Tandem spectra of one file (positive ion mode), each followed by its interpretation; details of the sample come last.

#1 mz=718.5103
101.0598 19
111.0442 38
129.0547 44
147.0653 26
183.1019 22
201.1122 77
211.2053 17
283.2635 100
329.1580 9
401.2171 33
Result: Ion formula probably C38H72NO11+. Retention 11.7 min.
Peak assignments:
101.0598 C5H9O2+
111.0442 C6H7O2+
183.1019 C10H15O3+
201.1122 C10H17O4+
211.2053 C14H27O+
283.2635 C18H35O2+
401.2171 C20H33O8+

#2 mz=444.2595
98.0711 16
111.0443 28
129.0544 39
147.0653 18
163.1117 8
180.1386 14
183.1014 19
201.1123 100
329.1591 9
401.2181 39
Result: Candidate ion formulas, none certain: C22H38NO8+ (82% of fragment height). Under C22H38NO8+: fragments: 401.2181 C20H33O8+, 329.1591 C16H25O7+, 201.1123 C10H17O4+, 183.1014 C10H15O3+, 180.1386 C11H18NO+, 163.1117 C11H15O+, 111.0443 C6H7O2+. Retention 12.2 min.

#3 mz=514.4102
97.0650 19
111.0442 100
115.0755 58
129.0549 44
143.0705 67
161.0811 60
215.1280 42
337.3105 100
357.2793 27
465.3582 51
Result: Ion formula probably C29H56NO6+. Retention 12.4 min.
Peak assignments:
97.0650 C6H9O+
111.0442 C6H7O2+
115.0755 C6H11O2+
143.0705 C7H11O3+
161.0811 C7H13O4+
215.1280 C11H19O4+
337.3105 C22H41O2+
465.3582 C28H49O5+ (loss of CH7NO)

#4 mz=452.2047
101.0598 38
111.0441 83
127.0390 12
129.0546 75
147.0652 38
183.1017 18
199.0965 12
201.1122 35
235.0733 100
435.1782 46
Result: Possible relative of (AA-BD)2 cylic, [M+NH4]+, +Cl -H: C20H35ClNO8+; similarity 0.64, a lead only. Candidate ion formulas, none certain: C19H35NO9P+ (98% of fragment height); C24H31NNaO6+ (91% of fragment height). Precursor loses NH3 to 435.1782. By mass alone: 127.0390 C6H7O3+, 111.0441 C6H7O2+, 101.0598 C5H9O2+. Retention 9.9 min.

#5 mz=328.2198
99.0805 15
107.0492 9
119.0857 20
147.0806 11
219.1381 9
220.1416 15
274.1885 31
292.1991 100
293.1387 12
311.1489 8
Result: Ion formula probably C18H31O5+. What was isolated is the M+1 isotope of that ion. Retention 6.8 min.

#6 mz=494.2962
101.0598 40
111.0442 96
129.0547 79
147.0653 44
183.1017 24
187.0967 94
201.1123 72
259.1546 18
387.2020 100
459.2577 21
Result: Likely formula C23H40O10 ([M+NH4]+, ion C23H44NO10+). Retention 7.9 min.
Peak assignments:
101.0598 C5H9O2+
111.0442 C6H7O2+
183.1017 C10H15O3+
187.0967 C9H15O4+
201.1123 C10H17O4+
259.1546 C13H23O5+

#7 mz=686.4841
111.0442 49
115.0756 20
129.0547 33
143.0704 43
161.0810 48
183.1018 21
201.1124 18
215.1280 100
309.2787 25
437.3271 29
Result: Ion formula probably C37H68NO10+. Retention 12.0 min.
Peak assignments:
111.0442 C6H7O2+
115.0756 C6H11O2+
143.0704 C7H11O3+
161.0810 C7H13O4+
183.1018 C10H15O3+
201.1124 C10H17O4+
215.1280 C11H19O4+
309.2787 C20H37O2+
437.3271 C26H45O5+

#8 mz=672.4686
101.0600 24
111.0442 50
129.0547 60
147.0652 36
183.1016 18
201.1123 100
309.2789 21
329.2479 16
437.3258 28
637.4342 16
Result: Ion formula probably C36H66NO10+. Retention 11.6 min.
Peak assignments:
101.0600 C5H9O2+
111.0442 C6H7O2+
183.1016 C10H15O3+
201.1123 C10H17O4+
309.2789 C20H37O2+
329.2479 C22H33O2+
437.3258 C26H45O5+

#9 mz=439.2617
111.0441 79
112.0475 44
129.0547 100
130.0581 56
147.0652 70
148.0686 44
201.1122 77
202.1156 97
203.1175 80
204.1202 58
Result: By mass alone: 111.0441 C6H7O2+. Retention 7.6 min.

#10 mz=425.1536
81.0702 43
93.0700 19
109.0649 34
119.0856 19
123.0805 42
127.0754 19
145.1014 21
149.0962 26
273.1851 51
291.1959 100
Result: By mass alone: 149.0962 C10H13O+, 145.1014 C11H13+, 127.0754 C7H11O2+, 123.0805 C8H11O+, 119.0856 C9H11+, 109.0649 C7H9O+, 93.0700 C7H9+, 81.0702 C6H9+. Retention 6.9 min.

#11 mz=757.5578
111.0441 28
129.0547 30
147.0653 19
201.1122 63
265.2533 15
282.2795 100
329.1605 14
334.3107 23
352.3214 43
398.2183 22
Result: Candidate ion formulas, none certain: C41H77N2O10+ (97% of fragment height). Under C41H77N2O10+: main product ions: 398.2183 C20H32NO7+, 352.3214 C22H42NO2+, 334.3107 C22H40NO+, 329.1605 C16H25O7+, 282.2795 C18H36NO+, 265.2533 C18H33O+, 201.1122 C10H17O4+, 111.0441 C6H7O2+. Retention 11.4 min.

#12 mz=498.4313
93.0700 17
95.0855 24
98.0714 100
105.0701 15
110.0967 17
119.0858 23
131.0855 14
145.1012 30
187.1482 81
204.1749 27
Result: Ion formula probably C33H56NO2+. Retention 12.7 min.
Peak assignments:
93.0700 C7H9+
95.0855 C7H11+
105.0701 C8H9+
110.0967 C7H12N+
119.0858 C9H11+
131.0855 C10H11+
145.1012 C11H13+
187.1482 C14H19+
204.1749 C14H22N+

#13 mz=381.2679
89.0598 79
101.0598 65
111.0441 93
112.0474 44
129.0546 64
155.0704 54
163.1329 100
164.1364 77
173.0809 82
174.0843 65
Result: Likely formula C18H34O7 ([M+NH4]+, ion C18H38NO7+). What was isolated is the M+1 isotope of that ion. Retention 8.6 min.

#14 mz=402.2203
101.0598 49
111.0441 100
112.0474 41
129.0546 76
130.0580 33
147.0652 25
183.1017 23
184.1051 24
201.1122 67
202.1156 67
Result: [M+H]+ of C20H32O8, probably (AA-BD)2 cylic, O=C1CCCCC(=O)OCCCCOC(=O)CCCCC(=O)OCCCCO1. Likely class: Carboxylic acids and derivatives. What was isolated is the M+1 isotope of that ion. Retention 7.4 min.

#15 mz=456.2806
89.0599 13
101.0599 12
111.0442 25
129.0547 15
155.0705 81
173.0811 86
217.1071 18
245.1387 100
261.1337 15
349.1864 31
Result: Ion formula probably C20H42NO10+. Retention 5.6 min.
Peak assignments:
89.0599 C4H9O2+
101.0599 C5H9O2+
111.0442 C6H7O2+
155.0705 C8H11O3+
173.0811 C8H13O4+
217.1071 C10H17O5+
245.1387 C12H21O5+

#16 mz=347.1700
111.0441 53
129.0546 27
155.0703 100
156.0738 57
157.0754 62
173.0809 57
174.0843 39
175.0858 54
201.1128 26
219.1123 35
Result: Likely formula C16H26O8 ([M+H]+, ion C16H27O8+). A better scan would help confirm this. Retention 7.6 min.
Peak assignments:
111.0441 C6H7O2+
155.0703 C8H11O3+
173.0809 C8H13O4+
201.1128 C10H17O4+
Possible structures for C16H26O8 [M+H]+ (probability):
42% 6-[4-(5-carboxypentanoyloxy)butoxy]-6-oxohexanoic acid, O=C(O)CCCCC(=O)OCCCCOC(=O)CCCCC(=O)O
13% 6-[3-(5-carboxypentanoyloxy)butoxy]-6-oxohexanoic acid, CC(CCOC(=O)CCCCC(=O)O)OC(=O)CCCCC(=O)O
5% CC(COC(=O)CCCCC(=O)O)COC(=O)CCCCC(=O)O
40% something else

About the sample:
Source given for the study: environmental samples
Instrument: Q Exactive
Study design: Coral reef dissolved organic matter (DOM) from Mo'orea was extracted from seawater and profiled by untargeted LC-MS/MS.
Method: Q Exactive LC-MS/MS, PPL extract
Material: seawater DOM (PPL extract)
Setting: coral reef, Mo'orea
Data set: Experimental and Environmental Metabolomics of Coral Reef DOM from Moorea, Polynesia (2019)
